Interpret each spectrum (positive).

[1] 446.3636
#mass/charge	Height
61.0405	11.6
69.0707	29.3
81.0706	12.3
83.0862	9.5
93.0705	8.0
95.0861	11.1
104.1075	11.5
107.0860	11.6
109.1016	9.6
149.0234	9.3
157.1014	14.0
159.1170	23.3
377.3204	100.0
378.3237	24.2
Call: By mass alone: 159.1170 C12H15+, 157.1014 C12H13+, 109.1016 C8H13+, 107.0860 C8H11+, 104.1075 C5H14NO+, 95.0861 C7H11+, 81.0706 C6H9+, 69.0707 C5H9+. Formula: undetermined. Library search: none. Elutes at 56.3 min.

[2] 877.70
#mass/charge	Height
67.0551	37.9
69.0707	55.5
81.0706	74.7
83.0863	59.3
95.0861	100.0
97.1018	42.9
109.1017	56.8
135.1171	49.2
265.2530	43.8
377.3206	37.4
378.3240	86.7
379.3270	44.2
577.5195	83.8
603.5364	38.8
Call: By mass alone: 109.1017 C8H13+, 97.1018 C7H13+, 95.0861 C7H11+, 83.0863 C6H11+, 81.0706 C6H9+, 69.0707 C5H9+, 67.0551 C5H7+. Formula: undetermined. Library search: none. Elutes at 55.9 min.

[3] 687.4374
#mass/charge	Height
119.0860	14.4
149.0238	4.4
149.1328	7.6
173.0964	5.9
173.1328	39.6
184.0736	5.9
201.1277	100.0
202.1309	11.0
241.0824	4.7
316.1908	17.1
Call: By mass alone: 149.1328 C11H17+, 119.0860 C9H11+. Formula: undetermined. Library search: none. Elutes at 56.4 min.

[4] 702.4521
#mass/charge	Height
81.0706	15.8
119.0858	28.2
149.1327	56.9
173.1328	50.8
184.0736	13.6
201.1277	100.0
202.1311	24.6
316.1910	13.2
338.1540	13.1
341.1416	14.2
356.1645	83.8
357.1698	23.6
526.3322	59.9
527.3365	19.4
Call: By mass alone: 149.1327 C11H17+, 119.0858 C9H11+, 81.0706 C6H9+. Formula: undetermined. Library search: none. Elutes at 56.0 min.

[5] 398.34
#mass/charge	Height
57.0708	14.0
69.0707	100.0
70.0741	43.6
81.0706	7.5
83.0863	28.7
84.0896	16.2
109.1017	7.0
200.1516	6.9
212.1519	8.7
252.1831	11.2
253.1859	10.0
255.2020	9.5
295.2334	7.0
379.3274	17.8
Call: By mass alone: 109.1017 C8H13+, 83.0863 C6H11+, 81.0706 C6H9+, 69.0707 C5H9+, 57.0708 C4H9+. Formula: undetermined. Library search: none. Elutes at 55.7 min.

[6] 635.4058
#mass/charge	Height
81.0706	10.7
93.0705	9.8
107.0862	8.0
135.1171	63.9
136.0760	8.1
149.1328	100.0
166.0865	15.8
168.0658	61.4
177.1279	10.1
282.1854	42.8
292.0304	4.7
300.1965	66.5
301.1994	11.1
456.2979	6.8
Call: By mass alone: 149.1328 C11H17+, 107.0862 C8H11+, 93.0705 C7H9+, 81.0706 C6H9+. Formula: undetermined. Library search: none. Elutes at 55.5 min.

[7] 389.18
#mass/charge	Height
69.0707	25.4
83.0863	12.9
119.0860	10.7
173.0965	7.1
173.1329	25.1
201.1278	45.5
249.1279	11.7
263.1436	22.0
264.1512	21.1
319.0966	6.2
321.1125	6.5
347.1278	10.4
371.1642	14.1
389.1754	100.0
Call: By mass alone: 119.0860 C9H11+, 83.0863 C6H11+, 69.0707 C5H9+. Formula: undetermined. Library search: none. Elutes at 56.2 min.

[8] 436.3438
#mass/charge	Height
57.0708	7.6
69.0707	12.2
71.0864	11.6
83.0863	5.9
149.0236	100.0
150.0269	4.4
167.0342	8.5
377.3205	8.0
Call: By mass alone: 83.0863 C6H11+, 71.0864 C5H11+, 69.0707 C5H9+, 57.0708 C4H9+. Formula: undetermined. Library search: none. Elutes at 56.2 min.

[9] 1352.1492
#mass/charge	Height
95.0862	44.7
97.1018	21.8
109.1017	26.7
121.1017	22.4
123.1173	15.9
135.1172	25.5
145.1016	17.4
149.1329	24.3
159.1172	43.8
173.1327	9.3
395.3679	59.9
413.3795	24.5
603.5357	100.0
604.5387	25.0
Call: By mass alone: 159.1172 C12H15+, 149.1329 C11H17+, 145.1016 C11H13+, 123.1173 C9H15+, 121.1017 C9H13+, 109.1017 C8H13+, 97.1018 C7H13+, 95.0862 C7H11+. Formula: undetermined. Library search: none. Elutes at 56.0 min.

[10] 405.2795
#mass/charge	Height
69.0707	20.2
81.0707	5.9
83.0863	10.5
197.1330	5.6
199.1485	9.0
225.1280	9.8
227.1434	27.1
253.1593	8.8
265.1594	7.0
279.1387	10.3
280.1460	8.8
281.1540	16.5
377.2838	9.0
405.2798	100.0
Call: By mass alone: 83.0863 C6H11+, 81.0707 C6H9+, 69.0707 C5H9+. Formula: undetermined. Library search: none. Elutes at 56.0 min.

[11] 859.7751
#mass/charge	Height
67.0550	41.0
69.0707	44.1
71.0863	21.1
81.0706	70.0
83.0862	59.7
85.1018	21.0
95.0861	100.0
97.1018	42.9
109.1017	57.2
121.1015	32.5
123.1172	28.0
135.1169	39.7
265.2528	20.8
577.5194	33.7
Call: By mass alone: 121.1015 C9H13+, 109.1017 C8H13+, 97.1018 C7H13+, 95.0861 C7H11+, 83.0862 C6H11+, 81.0706 C6H9+, 69.0707 C5H9+, 67.0550 C5H7+. Formula: undetermined. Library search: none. Elutes at 55.8 min.

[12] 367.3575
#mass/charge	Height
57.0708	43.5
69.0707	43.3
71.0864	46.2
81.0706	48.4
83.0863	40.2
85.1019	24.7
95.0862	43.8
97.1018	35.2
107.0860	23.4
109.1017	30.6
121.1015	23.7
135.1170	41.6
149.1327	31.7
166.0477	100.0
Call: By mass alone: 149.1327 C11H17+, 97.1018 C7H13+, 95.0862 C7H11+, 83.0863 C6H11+, 81.0706 C6H9+, 71.0864 C5H11+, 69.0707 C5H9+, 57.0708 C4H9+. Formula: undetermined. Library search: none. Elutes at 56.4 min.

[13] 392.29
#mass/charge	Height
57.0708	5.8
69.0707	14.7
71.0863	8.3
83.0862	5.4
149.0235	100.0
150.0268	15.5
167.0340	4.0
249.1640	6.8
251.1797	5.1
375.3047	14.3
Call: By mass alone: 83.0862 C6H11+, 71.0863 C5H11+, 69.0707 C5H9+, 57.0708 C4H9+. Formula: undetermined. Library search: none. Elutes at 56.1 min.

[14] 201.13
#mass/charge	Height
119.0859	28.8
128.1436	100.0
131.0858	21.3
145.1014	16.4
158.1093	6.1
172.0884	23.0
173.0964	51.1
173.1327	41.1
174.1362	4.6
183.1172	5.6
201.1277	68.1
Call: By mass alone: 128.1436 C8H18N+. Formula: undetermined. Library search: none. Elutes at 56.1 min.

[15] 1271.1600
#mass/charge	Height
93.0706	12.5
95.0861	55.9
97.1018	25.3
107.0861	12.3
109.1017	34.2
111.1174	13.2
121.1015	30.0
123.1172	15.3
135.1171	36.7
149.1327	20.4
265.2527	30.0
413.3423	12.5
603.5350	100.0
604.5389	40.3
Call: By mass alone: 149.1327 C11H17+, 123.1172 C9H15+, 121.1015 C9H13+, 111.1174 C8H15+, 109.1017 C8H13+, 97.1018 C7H13+, 95.0861 C7H11+, 93.0706 C7H9+. Formula: undetermined. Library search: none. Elutes at 56.4 min.

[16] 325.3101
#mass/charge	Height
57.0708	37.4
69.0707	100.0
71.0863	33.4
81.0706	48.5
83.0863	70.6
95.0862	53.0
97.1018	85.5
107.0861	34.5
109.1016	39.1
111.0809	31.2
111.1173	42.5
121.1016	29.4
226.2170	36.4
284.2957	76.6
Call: By mass alone: 111.1173 C8H15+, 109.1016 C8H13+, 97.1018 C7H13+, 95.0862 C7H11+, 83.0863 C6H11+, 81.0706 C6H9+, 69.0707 C5H9+, 57.0708 C4H9+. Formula: undetermined. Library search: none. Elutes at 55.2 min.

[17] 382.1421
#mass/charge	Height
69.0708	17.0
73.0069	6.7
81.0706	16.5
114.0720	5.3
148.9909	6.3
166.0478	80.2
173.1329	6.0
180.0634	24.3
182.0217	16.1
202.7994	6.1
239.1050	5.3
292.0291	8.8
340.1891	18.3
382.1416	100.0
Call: By mass alone: 81.0706 C6H9+, 69.0708 C5H9+. Formula: undetermined. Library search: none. Elutes at 54.8 min.

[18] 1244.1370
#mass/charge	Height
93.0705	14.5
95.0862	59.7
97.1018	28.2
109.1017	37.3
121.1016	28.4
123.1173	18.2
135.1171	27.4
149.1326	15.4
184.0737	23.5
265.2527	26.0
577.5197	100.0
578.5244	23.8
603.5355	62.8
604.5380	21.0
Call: By mass alone: 149.1326 C11H17+, 123.1173 C9H15+, 121.1016 C9H13+, 109.1017 C8H13+, 97.1018 C7H13+, 95.0862 C7H11+, 93.0705 C7H9+. Formula: undetermined. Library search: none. Elutes at 56.1 min.

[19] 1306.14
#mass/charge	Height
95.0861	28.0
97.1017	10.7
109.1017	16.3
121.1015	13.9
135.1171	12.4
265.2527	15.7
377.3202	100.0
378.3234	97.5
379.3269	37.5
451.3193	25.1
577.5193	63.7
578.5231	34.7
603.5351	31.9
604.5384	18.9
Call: By mass alone: 121.1015 C9H13+, 109.1017 C8H13+, 97.1017 C7H13+, 95.0861 C7H11+. Formula: undetermined. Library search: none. Elutes at 55.8 min.

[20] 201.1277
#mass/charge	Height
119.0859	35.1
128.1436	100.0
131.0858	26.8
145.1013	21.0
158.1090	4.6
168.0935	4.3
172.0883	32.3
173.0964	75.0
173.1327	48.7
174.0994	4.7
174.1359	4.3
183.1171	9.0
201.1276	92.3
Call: By mass alone: 145.1013 C11H13+, 131.0858 C10H11+, 128.1436 C8H18N+, 119.0859 C9H11+. Formula: undetermined. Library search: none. Elutes at 55.6 min.

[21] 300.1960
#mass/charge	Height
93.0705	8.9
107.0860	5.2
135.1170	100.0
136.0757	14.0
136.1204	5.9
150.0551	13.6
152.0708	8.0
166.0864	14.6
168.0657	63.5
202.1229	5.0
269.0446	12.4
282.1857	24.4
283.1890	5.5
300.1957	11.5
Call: By mass alone: 107.0860 C8H11+, 93.0705 C7H9+. Formula: undetermined. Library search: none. Elutes at 56.4 min.

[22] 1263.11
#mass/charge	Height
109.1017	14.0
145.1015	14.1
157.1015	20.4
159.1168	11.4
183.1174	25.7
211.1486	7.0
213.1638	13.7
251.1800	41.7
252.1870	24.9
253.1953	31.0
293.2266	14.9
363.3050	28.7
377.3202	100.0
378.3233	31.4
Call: By mass alone: 159.1168 C12H15+, 157.1015 C12H13+, 145.1015 C11H13+, 109.1017 C8H13+. Formula: undetermined. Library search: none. Elutes at 56.0 min.

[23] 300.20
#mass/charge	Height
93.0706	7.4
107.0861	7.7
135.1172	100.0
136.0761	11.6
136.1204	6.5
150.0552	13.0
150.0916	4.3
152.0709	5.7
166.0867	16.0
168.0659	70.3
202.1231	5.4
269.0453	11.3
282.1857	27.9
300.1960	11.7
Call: By mass alone: 107.0861 C8H11+, 93.0706 C7H9+. Formula: undetermined. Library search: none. Elutes at 55.9 min.

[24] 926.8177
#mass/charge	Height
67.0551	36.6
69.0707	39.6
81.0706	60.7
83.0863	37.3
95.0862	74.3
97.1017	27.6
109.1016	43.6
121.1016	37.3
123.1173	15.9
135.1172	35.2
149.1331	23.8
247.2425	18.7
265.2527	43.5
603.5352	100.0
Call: By mass alone: 121.1016 C9H13+, 109.1016 C8H13+, 97.1017 C7H13+, 95.0862 C7H11+, 83.0863 C6H11+, 81.0706 C6H9+, 69.0707 C5H9+, 67.0551 C5H7+. Formula: undetermined. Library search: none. Elutes at 56.2 min.

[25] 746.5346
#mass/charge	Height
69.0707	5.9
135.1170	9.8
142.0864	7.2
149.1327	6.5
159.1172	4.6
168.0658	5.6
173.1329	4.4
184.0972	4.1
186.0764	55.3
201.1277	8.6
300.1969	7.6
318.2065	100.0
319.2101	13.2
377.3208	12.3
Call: By mass alone: 149.1327 C11H17+, 69.0707 C5H9+. Formula: undetermined. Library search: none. Elutes at 56.0 min.

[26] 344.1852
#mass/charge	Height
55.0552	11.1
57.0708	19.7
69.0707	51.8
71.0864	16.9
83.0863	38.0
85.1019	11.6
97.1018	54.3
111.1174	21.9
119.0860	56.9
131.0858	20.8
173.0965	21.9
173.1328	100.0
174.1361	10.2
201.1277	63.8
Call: By mass alone: 131.0858 C10H11+, 119.0860 C9H11+, 111.1174 C8H15+, 97.1018 C7H13+, 83.0863 C6H11+, 71.0864 C5H11+, 69.0707 C5H9+, 57.0708 C4H9+. Formula: undetermined. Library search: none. Elutes at 55.1 min.

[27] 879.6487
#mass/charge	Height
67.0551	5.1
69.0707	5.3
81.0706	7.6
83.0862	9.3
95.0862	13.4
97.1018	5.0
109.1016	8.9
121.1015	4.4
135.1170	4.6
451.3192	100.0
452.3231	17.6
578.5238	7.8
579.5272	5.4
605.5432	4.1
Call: By mass alone: 109.1016 C8H13+, 97.1018 C7H13+, 95.0862 C7H11+, 83.0862 C6H11+, 81.0706 C6H9+, 69.0707 C5H9+, 67.0551 C5H7+. Formula: undetermined. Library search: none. Elutes at 55.8 min.

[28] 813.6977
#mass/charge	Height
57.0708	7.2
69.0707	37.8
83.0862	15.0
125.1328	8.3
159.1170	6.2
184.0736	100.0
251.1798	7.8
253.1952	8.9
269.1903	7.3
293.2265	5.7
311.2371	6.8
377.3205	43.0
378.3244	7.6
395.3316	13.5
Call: By mass alone: 159.1170 C12H15+, 125.1328 C9H17+, 83.0862 C6H11+, 69.0707 C5H9+, 57.0708 C4H9+. Formula: undetermined. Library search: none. Elutes at 56.0 min.

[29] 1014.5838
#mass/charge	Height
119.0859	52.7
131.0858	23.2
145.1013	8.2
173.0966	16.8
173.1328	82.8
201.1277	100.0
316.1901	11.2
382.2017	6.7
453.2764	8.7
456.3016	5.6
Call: By mass alone: 145.1013 C11H13+, 131.0858 C10H11+, 119.0859 C9H11+. Formula: undetermined. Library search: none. Elutes at 55.7 min.

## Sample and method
Organism or sample type: Aspergillus aculeatus
Instrument: Q Exactive
Project: FAC-MS A terreus
Keywords: FAC-MS
